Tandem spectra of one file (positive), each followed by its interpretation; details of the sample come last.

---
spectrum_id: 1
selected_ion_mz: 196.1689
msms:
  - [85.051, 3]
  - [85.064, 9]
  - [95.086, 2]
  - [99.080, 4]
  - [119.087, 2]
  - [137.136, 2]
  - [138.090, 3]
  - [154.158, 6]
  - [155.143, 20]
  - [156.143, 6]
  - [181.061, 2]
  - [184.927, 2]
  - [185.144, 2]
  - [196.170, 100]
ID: Composition C12H22NO+; not identified further. A better scan would help confirm this. (p = 0.94). Observed at 661 s.
Annotated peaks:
  196.170: precursor
  155.143: C10H19O+ (loss of C2H3N)
  154.158: C10H20N+ (loss of C2H2O)
  99.080: C6H11O+ (loss of C6H11N)
  85.064: C5H9O+

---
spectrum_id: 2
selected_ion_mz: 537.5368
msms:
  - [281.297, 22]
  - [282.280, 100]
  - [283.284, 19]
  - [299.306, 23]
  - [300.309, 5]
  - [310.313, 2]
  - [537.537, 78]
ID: Composition C34H69N2O2+; not identified further. Observed at 628 s.

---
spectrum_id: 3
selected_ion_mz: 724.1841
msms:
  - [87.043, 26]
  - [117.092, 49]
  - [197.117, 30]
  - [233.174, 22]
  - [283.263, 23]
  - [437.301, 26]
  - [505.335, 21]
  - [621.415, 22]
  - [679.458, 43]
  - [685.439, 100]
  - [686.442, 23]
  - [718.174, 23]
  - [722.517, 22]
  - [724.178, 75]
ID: Low-mass fragments fit 87.043 C4H7O2+. Observed at 649 s.

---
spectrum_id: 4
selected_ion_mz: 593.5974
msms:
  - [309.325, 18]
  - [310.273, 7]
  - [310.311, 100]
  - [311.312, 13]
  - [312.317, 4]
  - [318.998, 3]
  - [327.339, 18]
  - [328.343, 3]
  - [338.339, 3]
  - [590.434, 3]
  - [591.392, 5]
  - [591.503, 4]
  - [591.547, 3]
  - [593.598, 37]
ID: [M+H]+ of C38H76N2O2; a weak lead is CCCCCCCCCCCCCCCCCC(=O)NCCNC(=O)CCCCCCCCCCCCCCCCC or something close to it. A better scan would help confirm this. (p = 0.62). Observed at 652 s.
Annotated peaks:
  593.598: precursor
  310.311: C20H40NO+
  310.273: C19H36NO2+
Structure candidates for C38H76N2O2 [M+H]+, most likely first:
  0.62 CCCCCCCCCCCCCCCCCC(=O)NCCNC(=O)CCCCCCCCCCCCCCCCC
  0.07 CC(C)CCCCCCCCCCCCCCC(=O)NCCNC(=O)CCCCCCCCCCCCCCC(C)C
  0.31 other

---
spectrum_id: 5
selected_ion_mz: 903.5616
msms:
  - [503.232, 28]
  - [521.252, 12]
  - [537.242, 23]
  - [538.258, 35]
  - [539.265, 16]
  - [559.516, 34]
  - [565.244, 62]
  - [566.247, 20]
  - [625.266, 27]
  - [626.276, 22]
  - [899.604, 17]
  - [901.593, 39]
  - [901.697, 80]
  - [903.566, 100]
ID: Best ion formula, uncertain: C55H75N4O7+. Observed at 630 s.

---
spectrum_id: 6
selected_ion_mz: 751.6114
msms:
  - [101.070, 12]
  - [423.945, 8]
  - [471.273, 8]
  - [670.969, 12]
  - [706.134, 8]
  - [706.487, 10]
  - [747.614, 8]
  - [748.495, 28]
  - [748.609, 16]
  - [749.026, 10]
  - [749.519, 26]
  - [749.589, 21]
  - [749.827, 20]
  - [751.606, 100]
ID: Low-mass fragments fit 101.070 C4H9N2O+. Observed at 636 s.

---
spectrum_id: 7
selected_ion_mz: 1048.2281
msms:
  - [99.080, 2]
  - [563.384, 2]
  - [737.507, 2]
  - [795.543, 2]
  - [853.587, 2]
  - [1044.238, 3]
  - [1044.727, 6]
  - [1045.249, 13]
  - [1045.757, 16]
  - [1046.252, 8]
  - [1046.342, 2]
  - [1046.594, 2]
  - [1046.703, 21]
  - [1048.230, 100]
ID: Low-mass fragments fit 99.080 C6H11O+. Observed at 634 s.

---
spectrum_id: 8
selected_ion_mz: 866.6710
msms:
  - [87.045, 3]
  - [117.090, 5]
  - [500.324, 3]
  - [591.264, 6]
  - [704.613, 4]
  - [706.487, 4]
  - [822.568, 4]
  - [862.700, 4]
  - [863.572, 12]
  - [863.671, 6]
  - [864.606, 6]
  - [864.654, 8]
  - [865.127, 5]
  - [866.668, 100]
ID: Best ion formula, uncertain: C48H93NNaO10+. Another ion of the same compound would help confirm this. Observed at 637 s.

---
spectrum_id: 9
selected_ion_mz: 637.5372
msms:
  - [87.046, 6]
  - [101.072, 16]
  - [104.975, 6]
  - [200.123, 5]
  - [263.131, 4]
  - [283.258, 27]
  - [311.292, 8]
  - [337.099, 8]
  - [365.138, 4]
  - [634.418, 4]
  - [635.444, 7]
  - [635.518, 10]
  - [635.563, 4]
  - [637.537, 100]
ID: Reads as inorganic or metal-containing ion. A better scan would help confirm this. (p = 0.78). Observed at 647 s.

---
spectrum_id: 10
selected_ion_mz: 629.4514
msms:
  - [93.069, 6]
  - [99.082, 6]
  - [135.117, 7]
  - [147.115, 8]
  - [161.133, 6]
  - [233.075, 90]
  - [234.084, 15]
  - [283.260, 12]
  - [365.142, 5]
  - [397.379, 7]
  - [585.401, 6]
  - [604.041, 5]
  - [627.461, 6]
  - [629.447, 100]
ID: Low-mass fragments fit 161.133 C12H17+, 135.117 C10H15+, 93.069 C7H9+. Observed at 646 s.

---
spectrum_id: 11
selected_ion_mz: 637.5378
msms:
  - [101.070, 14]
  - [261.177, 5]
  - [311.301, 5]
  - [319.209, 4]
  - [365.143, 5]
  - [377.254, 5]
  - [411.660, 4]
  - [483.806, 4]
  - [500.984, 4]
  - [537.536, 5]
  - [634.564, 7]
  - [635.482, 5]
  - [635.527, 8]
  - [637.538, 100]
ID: Reads as inorganic or metal-containing ion. A better scan would help confirm this. (p = 0.78). Observed at 644 s.

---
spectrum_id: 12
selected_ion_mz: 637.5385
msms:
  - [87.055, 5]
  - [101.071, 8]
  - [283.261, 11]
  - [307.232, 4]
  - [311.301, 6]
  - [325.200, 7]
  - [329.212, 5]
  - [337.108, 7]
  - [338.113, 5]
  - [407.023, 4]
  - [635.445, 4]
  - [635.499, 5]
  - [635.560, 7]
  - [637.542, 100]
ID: Reads as inorganic or metal-containing ion. A better scan would help confirm this. (p = 0.78). Observed at 645 s.

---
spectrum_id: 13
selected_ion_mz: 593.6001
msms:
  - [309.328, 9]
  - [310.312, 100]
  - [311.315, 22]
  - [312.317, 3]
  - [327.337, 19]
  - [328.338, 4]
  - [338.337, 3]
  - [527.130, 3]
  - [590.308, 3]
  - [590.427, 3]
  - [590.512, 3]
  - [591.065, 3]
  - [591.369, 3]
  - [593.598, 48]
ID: Best ion formula, uncertain: C38H77N2O2+. A better scan would help confirm this. Observed at 653 s.

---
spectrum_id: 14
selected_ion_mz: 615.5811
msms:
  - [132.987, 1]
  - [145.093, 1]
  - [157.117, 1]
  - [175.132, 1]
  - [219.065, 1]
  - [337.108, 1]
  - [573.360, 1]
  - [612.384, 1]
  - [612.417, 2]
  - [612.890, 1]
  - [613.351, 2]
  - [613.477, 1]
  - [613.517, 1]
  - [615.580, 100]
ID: Best ion formula, uncertain: C38H76N2NaO2+. Another ion of the same compound would help confirm this. Observed at 650 s.

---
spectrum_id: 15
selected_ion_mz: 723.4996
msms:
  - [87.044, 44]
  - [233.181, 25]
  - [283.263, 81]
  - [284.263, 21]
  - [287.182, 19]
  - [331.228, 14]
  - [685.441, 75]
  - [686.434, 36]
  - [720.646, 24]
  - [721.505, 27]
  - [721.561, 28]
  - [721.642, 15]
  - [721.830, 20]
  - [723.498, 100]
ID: Low-mass fragments fit 87.044 C4H7O2+. Observed at 641 s.

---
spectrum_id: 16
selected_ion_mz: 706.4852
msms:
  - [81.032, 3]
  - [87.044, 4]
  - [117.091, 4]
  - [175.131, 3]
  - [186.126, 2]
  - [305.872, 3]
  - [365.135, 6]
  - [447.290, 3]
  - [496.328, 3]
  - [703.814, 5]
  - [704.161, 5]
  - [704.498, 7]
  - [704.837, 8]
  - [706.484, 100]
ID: Low-mass fragments fit 117.091 C6H13O2+, 87.044 C4H7O2+. Observed at 630 s.

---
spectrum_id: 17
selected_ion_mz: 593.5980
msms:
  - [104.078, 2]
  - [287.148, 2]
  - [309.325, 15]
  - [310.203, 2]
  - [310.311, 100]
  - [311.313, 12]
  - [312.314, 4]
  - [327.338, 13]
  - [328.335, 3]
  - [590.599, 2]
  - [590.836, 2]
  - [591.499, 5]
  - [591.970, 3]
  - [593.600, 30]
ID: Likely CCCCCCCCCCCCCCCCCC(=O)NCCNC(=O)CCCCCCCCCCCCCCCCC or a close isomer (C38H76N2O2, [M+H]+). Likely class: Fatty Acyls. (p = 0.73). Observed at 651 s.
Annotated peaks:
  593.600: precursor
  327.338: C20H43N2O+
  310.311: C20H40NO+
  309.325: C20H41N2+
Structure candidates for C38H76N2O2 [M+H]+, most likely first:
  0.73 CCCCCCCCCCCCCCCCCC(=O)NCCNC(=O)CCCCCCCCCCCCCCCCC
  0.27 other

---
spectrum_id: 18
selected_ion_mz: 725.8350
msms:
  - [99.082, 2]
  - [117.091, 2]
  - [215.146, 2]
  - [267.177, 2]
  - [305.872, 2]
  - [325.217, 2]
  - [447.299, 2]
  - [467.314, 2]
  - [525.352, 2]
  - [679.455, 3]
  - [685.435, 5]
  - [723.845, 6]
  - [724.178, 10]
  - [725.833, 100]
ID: Low-mass fragments fit 117.091 C6H13O2+. Observed at 654 s.

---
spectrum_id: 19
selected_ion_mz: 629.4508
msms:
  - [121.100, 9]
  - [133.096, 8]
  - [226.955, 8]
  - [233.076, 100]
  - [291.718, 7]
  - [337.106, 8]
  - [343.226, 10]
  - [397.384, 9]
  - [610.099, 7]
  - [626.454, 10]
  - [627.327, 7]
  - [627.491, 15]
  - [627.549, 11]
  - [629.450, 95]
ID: Best ion formula, uncertain: C37H61N2O6+. A better scan would help confirm this. (p = 0.74). Observed at 645 s.
Annotated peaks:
  629.450: precursor
  343.226: C22H31O3+
  337.106: C20H17O5+
  233.076: C8H13N2O6+
  133.096: C5H13N2O2+

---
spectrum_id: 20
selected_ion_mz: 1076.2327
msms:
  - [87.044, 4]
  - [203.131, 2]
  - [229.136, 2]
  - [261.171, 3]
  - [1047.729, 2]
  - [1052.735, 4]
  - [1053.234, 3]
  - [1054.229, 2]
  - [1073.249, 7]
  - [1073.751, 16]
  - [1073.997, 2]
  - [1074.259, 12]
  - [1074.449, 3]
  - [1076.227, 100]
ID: Low-mass fragments fit 87.044 C4H7O2+. Observed at 644 s.

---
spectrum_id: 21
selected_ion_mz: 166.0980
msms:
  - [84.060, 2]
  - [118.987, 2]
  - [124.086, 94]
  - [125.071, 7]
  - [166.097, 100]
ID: C8H12N3O+; most likely C8H11N3O as [M+H]+. No structure assigned. (p = 0.84). Observed at 660 s.
Annotated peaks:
  166.097: precursor
  125.071: C6H9N2O+ (loss of C2H3N)
  124.086: C6H10N3+ (loss of C2H2O)

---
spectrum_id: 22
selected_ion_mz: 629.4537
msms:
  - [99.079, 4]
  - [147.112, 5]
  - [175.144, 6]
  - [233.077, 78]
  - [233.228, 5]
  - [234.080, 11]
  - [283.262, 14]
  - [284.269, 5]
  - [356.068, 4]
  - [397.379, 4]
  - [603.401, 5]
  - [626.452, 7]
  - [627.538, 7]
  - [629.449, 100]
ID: Best ion formula, uncertain: C37H61N2O6+. A better scan would help confirm this. (p = 0.77). Observed at 647 s.
Annotated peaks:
  629.449: precursor
  397.379: C24H49N2O2+
  283.262: C18H35O2+
  233.077: C8H13N2O6+
  175.144: C8H19N2O2+
  147.112: C6H15N2O2+

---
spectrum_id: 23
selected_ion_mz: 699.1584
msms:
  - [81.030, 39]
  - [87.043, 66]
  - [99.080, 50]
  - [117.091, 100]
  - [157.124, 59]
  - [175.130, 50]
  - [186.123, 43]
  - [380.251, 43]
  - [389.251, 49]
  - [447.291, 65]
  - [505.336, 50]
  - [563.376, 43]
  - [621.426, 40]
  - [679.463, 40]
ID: Low-mass fragments fit 117.091 C6H13O2+, 87.043 C4H7O2+. Observed at 633 s.

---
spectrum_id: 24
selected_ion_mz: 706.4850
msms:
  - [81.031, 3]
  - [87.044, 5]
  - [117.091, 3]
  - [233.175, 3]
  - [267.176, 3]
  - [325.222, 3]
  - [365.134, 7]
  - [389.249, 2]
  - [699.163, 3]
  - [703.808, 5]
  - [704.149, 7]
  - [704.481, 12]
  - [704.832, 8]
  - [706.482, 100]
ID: Low-mass fragments fit 117.091 C6H13O2+, 87.044 C4H7O2+. Observed at 630 s.

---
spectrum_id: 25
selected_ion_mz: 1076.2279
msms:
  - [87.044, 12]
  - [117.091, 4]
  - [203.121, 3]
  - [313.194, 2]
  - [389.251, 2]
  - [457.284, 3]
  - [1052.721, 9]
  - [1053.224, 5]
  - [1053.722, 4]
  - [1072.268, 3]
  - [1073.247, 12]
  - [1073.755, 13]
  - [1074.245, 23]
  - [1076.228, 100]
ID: Low-mass fragments fit 117.091 C6H13O2+, 87.044 C4H7O2+. Observed at 645 s.

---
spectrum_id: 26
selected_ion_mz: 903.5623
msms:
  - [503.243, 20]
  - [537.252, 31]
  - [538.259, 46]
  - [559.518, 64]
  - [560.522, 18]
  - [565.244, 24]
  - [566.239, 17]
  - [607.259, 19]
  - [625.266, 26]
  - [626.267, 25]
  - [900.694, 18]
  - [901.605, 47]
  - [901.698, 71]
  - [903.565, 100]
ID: Best ion formula, uncertain: C55H75N4O7+. This spectrum alone may not be enough to confirm it. Observed at 628 s.

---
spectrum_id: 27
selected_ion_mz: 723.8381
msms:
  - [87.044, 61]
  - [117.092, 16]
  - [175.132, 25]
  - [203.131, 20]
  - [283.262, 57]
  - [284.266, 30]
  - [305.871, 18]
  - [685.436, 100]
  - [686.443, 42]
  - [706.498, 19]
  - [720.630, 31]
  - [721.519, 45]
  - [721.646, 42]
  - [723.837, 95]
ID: Low-mass fragments fit 117.092 C6H13O2+, 87.044 C4H7O2+. Observed at 644 s.

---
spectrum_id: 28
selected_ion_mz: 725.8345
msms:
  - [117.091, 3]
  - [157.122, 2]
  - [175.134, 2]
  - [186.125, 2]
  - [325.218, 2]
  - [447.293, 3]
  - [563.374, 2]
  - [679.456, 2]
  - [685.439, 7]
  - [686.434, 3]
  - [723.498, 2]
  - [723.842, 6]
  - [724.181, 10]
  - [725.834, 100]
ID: Low-mass fragments fit 117.091 C6H13O2+. Observed at 652 s.

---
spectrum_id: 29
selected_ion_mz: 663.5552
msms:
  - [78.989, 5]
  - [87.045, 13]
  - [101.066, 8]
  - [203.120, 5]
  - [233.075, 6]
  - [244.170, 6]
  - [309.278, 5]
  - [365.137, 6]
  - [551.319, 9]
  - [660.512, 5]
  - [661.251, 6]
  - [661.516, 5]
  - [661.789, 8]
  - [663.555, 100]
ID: Low-mass fragments fit 87.045 C4H7O2+. Observed at 649 s.

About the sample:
Organism: Homo sapiens
MS platform: maXis
Study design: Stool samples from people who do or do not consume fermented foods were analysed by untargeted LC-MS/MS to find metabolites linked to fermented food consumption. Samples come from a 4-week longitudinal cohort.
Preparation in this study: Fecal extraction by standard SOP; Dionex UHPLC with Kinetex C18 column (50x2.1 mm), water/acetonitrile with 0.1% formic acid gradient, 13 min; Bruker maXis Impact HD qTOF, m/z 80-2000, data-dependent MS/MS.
Material: feces
Project: Danone fermentation study
Keywords: fecal, fermentation, fermented foods
Accession: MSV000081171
